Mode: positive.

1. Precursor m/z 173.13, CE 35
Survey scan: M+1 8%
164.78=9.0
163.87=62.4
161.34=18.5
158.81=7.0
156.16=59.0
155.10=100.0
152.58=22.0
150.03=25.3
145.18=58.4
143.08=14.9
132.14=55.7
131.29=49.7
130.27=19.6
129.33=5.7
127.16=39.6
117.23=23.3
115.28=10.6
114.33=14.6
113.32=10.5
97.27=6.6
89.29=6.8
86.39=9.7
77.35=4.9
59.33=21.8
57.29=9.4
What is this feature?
Tentative composition C8H17N2O2+. This spectrum alone may not be enough to confirm it. Elutes at 701 s.

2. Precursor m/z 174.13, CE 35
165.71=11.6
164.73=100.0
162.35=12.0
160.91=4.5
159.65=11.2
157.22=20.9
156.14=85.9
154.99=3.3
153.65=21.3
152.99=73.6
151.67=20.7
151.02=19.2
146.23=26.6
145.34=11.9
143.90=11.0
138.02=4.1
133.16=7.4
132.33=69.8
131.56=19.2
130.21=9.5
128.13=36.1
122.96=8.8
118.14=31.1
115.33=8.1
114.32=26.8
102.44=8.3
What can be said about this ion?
Tentative composition C9H20NS+. This spectrum alone may not be enough to confirm it. The spectrum may be mixed. Elutes at 703 s.

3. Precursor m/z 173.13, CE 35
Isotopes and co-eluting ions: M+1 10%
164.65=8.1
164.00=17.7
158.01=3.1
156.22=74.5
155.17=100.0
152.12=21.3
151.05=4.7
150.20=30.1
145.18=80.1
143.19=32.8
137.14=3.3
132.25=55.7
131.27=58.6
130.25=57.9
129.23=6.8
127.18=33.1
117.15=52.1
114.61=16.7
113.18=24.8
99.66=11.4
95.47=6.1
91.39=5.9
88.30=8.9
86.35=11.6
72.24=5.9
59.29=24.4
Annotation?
Tentative composition C8H17N2O2+. This spectrum alone may not be enough to confirm it. Elutes at 704 s.

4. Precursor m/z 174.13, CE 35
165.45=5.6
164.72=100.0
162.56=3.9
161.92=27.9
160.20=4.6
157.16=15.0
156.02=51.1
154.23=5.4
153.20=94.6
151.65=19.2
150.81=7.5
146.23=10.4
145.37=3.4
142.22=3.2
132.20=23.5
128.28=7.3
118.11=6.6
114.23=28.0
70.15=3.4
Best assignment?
Tentative composition C9H20NS+. This spectrum alone may not be enough to confirm it. The spectrum may be mixed. Elutes at 705 s.

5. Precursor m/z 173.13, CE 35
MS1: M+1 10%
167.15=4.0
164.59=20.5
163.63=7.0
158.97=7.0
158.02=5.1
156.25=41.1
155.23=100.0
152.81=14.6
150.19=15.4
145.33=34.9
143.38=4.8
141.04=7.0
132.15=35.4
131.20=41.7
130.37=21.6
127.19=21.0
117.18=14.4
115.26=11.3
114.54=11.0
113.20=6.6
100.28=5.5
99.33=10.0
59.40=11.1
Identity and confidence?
Tentative composition C8H17N2O2+. This spectrum alone may not be enough to confirm it. Elutes at 706 s.

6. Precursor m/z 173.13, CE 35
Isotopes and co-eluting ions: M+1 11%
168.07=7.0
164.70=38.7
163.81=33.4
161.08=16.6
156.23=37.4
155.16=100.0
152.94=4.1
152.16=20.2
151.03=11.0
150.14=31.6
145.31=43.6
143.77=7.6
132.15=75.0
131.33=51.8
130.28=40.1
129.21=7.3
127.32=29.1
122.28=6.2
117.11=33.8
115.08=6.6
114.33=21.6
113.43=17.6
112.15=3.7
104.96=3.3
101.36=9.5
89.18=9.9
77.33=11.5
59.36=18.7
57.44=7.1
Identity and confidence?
Tentative composition C8H17N2O2+. This spectrum alone may not be enough to confirm it. Elutes at 709 s.

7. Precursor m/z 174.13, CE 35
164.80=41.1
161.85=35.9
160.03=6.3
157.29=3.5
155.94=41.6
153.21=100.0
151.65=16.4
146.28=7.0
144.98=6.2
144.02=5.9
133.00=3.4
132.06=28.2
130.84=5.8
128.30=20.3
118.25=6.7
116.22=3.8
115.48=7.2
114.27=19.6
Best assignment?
Tentative composition C9H20NS+. This spectrum alone may not be enough to confirm it. Elutes at 710 s.

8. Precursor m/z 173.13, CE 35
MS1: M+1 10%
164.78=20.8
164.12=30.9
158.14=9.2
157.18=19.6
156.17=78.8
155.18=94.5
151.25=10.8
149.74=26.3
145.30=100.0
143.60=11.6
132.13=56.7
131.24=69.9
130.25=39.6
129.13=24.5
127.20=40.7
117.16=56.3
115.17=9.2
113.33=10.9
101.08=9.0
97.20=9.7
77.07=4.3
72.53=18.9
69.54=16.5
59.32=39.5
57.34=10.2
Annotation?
Tentative composition C8H17N2O2+. This spectrum alone may not be enough to confirm it. Elutes at 712 s.

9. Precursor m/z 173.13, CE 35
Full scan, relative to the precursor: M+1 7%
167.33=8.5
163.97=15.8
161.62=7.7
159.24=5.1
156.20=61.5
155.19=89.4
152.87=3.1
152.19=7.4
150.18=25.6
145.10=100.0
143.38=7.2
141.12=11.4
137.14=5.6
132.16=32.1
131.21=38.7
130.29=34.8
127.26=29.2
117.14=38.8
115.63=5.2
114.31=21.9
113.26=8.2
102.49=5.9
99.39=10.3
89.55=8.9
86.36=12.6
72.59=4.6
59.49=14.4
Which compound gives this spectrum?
Tentative composition C8H17N2O2+. This spectrum alone may not be enough to confirm it. Elutes at 718 s.

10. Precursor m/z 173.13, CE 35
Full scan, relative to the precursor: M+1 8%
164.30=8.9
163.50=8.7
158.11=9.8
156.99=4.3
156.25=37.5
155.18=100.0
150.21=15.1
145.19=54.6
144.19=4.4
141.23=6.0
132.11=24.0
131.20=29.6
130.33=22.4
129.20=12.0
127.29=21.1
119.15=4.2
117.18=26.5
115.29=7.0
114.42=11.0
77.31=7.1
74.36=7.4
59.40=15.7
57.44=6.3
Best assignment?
Tentative composition C8H17N2O2+. This spectrum alone may not be enough to confirm it. Elutes at 719 s.

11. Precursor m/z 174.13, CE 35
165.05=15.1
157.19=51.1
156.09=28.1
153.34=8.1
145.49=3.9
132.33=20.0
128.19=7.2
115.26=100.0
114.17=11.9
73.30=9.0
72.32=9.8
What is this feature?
Tentative composition C9H20NS+. This spectrum alone may not be enough to confirm it. Elutes at 720 s.

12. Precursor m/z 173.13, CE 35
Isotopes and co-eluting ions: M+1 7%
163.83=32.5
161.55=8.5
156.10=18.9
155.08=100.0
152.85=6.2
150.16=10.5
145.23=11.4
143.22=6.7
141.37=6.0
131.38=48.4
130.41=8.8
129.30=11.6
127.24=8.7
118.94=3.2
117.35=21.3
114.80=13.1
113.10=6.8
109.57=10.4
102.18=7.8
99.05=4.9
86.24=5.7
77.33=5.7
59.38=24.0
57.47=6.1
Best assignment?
Tentative composition C8H17N2O2+. This spectrum alone may not be enough to confirm it. Elutes at 721 s.

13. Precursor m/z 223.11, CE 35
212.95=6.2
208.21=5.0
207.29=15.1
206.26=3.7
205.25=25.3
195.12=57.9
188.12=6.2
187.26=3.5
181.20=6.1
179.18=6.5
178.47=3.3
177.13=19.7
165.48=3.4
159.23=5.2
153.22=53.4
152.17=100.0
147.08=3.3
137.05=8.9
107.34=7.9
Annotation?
Tentative composition C11H15N2O3+. This spectrum alone may not be enough to confirm it. Elutes at 721 s.

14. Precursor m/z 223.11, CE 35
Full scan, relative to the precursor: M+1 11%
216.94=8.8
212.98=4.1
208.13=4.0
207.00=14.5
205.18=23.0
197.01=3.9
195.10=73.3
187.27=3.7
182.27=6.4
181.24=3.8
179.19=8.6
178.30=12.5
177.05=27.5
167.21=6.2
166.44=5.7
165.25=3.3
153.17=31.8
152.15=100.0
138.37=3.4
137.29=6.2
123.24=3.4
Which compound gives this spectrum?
Tentative composition C11H15N2O3+. This spectrum alone may not be enough to confirm it. Elutes at 726 s.

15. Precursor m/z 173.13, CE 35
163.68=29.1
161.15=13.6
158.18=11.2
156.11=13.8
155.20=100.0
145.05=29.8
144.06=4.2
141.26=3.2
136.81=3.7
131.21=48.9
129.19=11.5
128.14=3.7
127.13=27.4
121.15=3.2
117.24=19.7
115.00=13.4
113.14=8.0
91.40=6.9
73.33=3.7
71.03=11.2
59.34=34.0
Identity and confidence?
Tentative composition C8H17N2O2+. This spectrum alone may not be enough to confirm it. Elutes at 726 s.

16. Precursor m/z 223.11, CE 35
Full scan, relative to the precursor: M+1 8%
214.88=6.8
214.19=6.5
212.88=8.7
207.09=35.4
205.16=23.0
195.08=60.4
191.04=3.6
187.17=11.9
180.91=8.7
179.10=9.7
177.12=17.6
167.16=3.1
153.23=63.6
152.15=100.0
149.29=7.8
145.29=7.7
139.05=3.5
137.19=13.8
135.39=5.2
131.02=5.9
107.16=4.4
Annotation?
Tentative composition C11H15N2O3+. This spectrum alone may not be enough to confirm it. Elutes at 727 s.

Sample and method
Species named by the depositors: Spinacia oleracea
Acquired on: LTQ-FT (Thermo Fisher Scientific)
Sample: cultivar: Nihon; tissue: leaf; organism: Spinacia oleracea
Study: Comparison of leaf metabolites among spinach varieties
Accession: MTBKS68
